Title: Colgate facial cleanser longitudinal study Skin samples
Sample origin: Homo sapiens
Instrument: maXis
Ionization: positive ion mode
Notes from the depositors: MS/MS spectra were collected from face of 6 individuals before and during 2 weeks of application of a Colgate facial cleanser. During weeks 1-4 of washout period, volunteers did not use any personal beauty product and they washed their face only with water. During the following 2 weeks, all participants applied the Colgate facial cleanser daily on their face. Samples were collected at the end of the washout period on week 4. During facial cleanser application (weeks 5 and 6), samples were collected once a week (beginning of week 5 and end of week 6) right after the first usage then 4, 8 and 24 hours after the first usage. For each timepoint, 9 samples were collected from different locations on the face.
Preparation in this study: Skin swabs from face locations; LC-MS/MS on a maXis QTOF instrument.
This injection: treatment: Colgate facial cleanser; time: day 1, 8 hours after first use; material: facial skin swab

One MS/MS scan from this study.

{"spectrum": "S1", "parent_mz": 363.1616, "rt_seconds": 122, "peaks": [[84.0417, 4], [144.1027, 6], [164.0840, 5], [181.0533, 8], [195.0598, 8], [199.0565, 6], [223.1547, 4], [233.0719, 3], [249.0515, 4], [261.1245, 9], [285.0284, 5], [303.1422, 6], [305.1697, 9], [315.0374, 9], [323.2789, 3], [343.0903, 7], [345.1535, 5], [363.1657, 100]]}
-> Precursor loses C2H4O2 to 303.1422. Low-mass fragments fit 144.1027 C7H14NO2+.
